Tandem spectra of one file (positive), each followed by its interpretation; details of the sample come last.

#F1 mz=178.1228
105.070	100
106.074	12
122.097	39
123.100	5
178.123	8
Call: Likely N-Phenethylpropionamide, CCC(=O)NCCc1ccccc1 (C11H15NO, [M+H]+). Likely class: Benzene and substituted derivatives. (p = 0.76). Observed at 12.1 min.
Candidates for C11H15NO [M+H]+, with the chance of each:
  N-Phenethylpropionamide, CCC(=O)NCCc1ccccc1, p=0.76
  none of these, p=0.24
Peak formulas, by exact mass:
  105.070: C8H9+ (*CCc1ccccc1)
  122.097: C8H12N+ (*NCCc1ccccc1)
  178.123: C11H16NO+ precursor

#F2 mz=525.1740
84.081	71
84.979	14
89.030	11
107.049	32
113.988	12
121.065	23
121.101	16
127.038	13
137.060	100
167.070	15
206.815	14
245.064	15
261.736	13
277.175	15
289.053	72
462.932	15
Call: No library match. No confident formula. By mass alone: 137.060 C8H9O2+, 121.101 C9H13+, 121.065 C8H9O+, 107.049 C7H7O+, 84.081 C5H10N+. Possible markers: 84.081 (lysine or pipecolate immonium). Observed at 12.0 min.

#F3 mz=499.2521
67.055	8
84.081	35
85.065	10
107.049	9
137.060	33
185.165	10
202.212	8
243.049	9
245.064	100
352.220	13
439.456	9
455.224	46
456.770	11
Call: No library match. No confident formula. By mass alone: 107.049 C7H7O+, 85.065 C5H9O+, 84.081 C5H10N+. Possible markers: 84.081 (lysine or pipecolate immonium). Observed at 12.0 min.

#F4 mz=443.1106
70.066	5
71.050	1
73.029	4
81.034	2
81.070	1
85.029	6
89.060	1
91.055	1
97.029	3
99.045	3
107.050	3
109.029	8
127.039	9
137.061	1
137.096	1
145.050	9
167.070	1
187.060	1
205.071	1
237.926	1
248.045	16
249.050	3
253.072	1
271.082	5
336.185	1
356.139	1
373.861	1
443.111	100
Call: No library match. No confident formula. By mass alone: 145.050 C6H9O4+, 137.061 C8H9O2+, 127.039 C6H7O3+, 109.029 C6H5O2+, 107.050 C7H7O+, 99.045 C5H7O2+, 97.029 C5H5O2+, 91.055 C7H7+, 89.060 C4H9O2+, 85.029 C4H5O2+, 81.070 C6H9+, 81.034 C5H5O+, 73.029 C3H5O2+, 71.050 C4H7O+. Observed at 12.0 min.

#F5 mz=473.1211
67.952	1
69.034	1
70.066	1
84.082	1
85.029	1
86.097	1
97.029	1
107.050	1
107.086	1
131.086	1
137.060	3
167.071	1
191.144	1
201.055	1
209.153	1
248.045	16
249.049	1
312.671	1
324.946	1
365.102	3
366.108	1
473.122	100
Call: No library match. No confident formula. By mass alone: 167.071 C9H11O3+, 137.060 C8H9O2+, 107.086 C8H11+, 107.050 C7H7O+, 97.029 C5H5O2+, 84.082 C5H10N+. Observed at 11.9 min.

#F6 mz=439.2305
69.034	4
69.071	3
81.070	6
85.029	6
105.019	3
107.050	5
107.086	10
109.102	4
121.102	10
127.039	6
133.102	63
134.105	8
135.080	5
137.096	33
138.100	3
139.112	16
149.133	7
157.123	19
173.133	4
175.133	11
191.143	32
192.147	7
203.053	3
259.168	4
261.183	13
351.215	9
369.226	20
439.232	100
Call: Ion C21H36NaO8+, likely [M+Na]+ of C21H36O8; structure open. (p = 0.89). Observed at 12.0 min.
Peak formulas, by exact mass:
  69.034: C4H5O+
  69.071: C5H9+
  81.070: C6H9+
  85.029: C4H5O2+
  105.019: C3H5O4+
  107.050: C7H7O+
  107.086: C8H11+
  109.102: C8H13+
  121.102: C9H13+
  127.039: C6H7O3+
  133.102: C10H13+
  135.080: C9H11O+
  137.096: C9H13O+
  139.112: C9H15O+
  149.133: C11H17+
  157.123: C9H17O2+
  173.133: C13H17+
  175.133: C9H19O3+
  191.143: C13H19O+
  203.053: C6H12NaO6+
  259.168: C15H24NaO2+
  261.183: C15H26NaO2+
  351.215: C18H32NaO5+ loss of C3H4O3
  369.226: C18H34NaO6+ loss of C3H2O2
  439.232: C21H36NaO8+ precursor

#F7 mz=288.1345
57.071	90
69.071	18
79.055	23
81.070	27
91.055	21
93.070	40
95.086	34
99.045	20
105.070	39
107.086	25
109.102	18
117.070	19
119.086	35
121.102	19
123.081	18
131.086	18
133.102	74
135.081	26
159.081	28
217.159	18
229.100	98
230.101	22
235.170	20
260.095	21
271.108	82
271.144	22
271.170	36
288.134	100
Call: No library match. No confident formula. Precursor loses NH3 to 271.108. By mass alone: 135.081 C9H11O+, 133.102 C10H13+, 131.086 C10H11+, 123.081 C8H11O+, 121.102 C9H13+, 119.086 C9H11+, 117.070 C9H9+, 109.102 C8H13+, 107.086 C8H11+, 105.070 C8H9+, 99.045 C5H7O2+, 95.086 C7H11+, 93.070 C7H9+, 91.055 C7H7+, 81.070 C6H9+, 79.055 C6H7+, 69.071 C5H9+. Possible markers: 91.055 (benzyl or tropylium). Observed at 12.1 min.

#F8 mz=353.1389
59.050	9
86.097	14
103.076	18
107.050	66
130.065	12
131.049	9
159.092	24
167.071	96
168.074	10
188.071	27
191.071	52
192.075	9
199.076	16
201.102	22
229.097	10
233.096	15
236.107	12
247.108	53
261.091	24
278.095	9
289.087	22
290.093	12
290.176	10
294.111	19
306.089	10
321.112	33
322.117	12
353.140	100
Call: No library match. No confident formula. By mass alone: 159.092 C10H11N2+, 131.049 C9H7O+, 107.050 C7H7O+, 103.076 C5H11O2+, 86.097 C5H12N+, 59.050 C3H7O+. Possible markers: 159.092 (tryptophan immonium), 86.097 (leucine or isoleucine immonium). Observed at 12.0 min.

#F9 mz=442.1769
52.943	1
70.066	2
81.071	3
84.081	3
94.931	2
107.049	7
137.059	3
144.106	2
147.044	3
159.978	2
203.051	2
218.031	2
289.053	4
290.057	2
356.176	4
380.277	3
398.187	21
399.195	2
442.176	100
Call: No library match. No confident formula. By mass alone: 107.049 C7H7O+, 84.081 C5H10N+, 81.071 C6H9+. Observed at 11.9 min.

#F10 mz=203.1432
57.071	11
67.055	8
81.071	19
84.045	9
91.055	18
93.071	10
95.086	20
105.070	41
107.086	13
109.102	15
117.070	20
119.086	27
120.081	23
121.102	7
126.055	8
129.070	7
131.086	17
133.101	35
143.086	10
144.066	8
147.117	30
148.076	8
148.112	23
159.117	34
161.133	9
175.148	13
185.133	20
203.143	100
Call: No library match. No confident formula. Precursor loses H2O to 185.133, CO to 175.148, C2H2O to 161.133. By mass alone: 161.133 C12H17+, 159.117 C12H15+, 147.117 C11H15+, 143.086 C11H11+, 133.101 C10H13+, 131.086 C10H11+, 129.070 C10H9+, 121.102 C9H13+, 119.086 C9H11+, 117.070 C9H9+, 109.102 C8H13+, 107.086 C8H11+, 105.070 C8H9+, 95.086 C7H11+, 93.071 C7H9+, 91.055 C7H7+, 81.071 C6H9+. Possible markers: 91.055 (benzyl or tropylium). Observed at 11.9 min.

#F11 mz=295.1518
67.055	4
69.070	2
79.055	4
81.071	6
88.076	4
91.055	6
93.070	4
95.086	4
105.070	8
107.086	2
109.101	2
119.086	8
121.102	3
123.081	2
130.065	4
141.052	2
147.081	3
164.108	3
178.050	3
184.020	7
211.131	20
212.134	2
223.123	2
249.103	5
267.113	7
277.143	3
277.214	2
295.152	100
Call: Ion C14H24NaO5+, likely [M+Na]+ of C14H24O5; structure open. (p = 0.85). Observed at 12.1 min.
Peak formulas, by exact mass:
  67.055: C5H7+
  69.070: C5H9+
  79.055: C6H7+
  81.071: C6H9+
  91.055: C7H7+
  93.070: C7H9+
  95.086: C7H11+
  105.070: C8H9+
  107.086: C8H11+
  109.101: C8H13+
  119.086: C9H11+
  121.102: C9H13+
  123.081: C8H11O+
  141.052: C5H10NaO3+
  147.081: C10H11O+
  211.131: C10H20NaO3+ loss of C4H4O2
  277.143: C14H22NaO4+ loss of H2O
  295.152: C14H24NaO5+ precursor

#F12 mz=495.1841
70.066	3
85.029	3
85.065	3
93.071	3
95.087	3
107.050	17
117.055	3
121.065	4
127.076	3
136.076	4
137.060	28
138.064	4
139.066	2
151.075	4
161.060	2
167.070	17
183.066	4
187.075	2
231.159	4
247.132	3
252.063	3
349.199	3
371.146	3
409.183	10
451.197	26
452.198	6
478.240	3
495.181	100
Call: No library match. No confident formula. By mass alone: 127.076 C7H11O2+, 121.065 C8H9O+, 117.055 C5H9O3+, 107.050 C7H7O+, 93.071 C7H9+, 85.065 C5H9O+. Observed at 11.9 min.

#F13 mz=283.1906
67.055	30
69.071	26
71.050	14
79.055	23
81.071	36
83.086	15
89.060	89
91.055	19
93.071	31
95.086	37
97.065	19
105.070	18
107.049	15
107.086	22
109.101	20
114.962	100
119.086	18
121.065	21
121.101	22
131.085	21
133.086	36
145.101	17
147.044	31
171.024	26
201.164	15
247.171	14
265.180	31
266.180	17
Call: Ion C16H27O4+, likely [M+H]+ of C16H26O4; structure open. (p = 0.88). Observed at 12.0 min.
Peak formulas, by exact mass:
  67.055: C5H7+
  69.071: C5H9+
  71.050: C4H7O+
  79.055: C6H7+
  81.071: C6H9+
  83.086: C6H11+
  91.055: C7H7+
  93.071: C7H9+
  95.086: C7H11+
  97.065: C6H9O+
  105.070: C8H9+
  107.049: C7H7O+
  107.086: C8H11+
  109.101: C8H13+
  119.086: C9H11+
  121.065: C8H9O+
  121.101: C9H13+
  131.085: C10H11+
  145.101: C11H13+
  147.044: C9H7O2+
  201.164: C15H21+ loss of CH6O4
  247.171: C16H23O2+ loss of 2 H2O

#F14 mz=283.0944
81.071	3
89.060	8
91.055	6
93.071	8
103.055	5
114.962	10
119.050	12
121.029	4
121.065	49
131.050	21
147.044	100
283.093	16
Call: Ion C12H20KO5+, likely [M+K]+ of C12H20O5; structure open. This ion alone may not settle the call. (p = 0.87). Observed at 12.1 min.
Peak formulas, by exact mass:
  89.060: C4H9O2+
  91.055: C7H7+
  93.071: C7H9+
  103.055: C8H7+
  119.050: C8H7O+
  121.065: C8H9O+
  131.050: C9H7O+
  147.044: C9H7O2+
  283.093: C12H20KO5+ precursor

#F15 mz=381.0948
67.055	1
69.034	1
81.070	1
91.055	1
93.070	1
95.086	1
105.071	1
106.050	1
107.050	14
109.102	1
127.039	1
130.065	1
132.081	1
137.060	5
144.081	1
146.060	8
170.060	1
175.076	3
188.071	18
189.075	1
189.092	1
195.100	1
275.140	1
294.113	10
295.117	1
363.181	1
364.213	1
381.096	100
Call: The ion is C16H22KO8+. This ion alone may not settle the call. Observed at 12.0 min.

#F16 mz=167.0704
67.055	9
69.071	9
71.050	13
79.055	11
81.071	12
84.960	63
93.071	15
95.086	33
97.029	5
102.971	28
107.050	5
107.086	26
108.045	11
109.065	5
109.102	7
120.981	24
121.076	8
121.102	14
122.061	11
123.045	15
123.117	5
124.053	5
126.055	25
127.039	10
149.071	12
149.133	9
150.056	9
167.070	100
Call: Tentative composition C9H11O3+. May be an in-source fragment. Observed at 12.1 min.

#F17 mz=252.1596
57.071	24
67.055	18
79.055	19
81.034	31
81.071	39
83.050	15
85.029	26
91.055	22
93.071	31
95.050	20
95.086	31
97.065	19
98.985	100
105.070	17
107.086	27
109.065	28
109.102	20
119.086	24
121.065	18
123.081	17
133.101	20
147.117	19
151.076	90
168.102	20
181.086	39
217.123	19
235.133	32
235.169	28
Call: The ion is C14H22NO3+. (p = 0.94). Observed at 12.0 min.
Peak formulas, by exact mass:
  57.071: C4H9+
  67.055: C5H7+
  79.055: C6H7+
  81.034: C5H5O+
  81.071: C6H9+
  83.050: C5H7O+
  85.029: C4H5O2+
  91.055: C7H7+
  93.071: C7H9+
  95.050: C6H7O+
  95.086: C7H11+
  97.065: C6H9O+
  105.070: C8H9+
  107.086: C8H11+
  109.065: C7H9O+
  109.102: C8H13+
  119.086: C9H11+
  121.065: C8H9O+
  123.081: C8H11O+
  133.101: C10H13+
  147.117: C11H15+
  151.076: C9H11O2+
  168.102: C9H14NO2+ loss of C5H8O
  181.086: C10H13O3+ loss of C4H9N
  217.123: C14H17O2+ loss of H2O + NH3
  235.133: C14H19O3+ loss of NH3

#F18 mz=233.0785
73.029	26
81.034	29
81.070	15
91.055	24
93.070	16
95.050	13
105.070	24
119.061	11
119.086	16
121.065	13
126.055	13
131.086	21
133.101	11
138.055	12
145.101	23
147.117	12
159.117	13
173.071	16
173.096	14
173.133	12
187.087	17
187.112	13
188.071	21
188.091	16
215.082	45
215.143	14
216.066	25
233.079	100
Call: The ion is C11H14NaO4+. This ion alone may not settle the call. Observed at 12.0 min.

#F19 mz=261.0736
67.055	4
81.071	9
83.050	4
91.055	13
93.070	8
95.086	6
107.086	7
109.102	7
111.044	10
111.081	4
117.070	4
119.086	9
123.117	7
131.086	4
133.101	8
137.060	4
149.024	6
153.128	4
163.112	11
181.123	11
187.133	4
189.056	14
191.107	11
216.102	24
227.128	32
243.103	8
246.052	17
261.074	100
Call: Tentative composition C12H14NaO5+. This scan alone may not settle the call. Observed at 12.1 min.

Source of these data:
Organism: Cyrtopodium glutiniferum
Instrument: Q Exactive Plus
Preparation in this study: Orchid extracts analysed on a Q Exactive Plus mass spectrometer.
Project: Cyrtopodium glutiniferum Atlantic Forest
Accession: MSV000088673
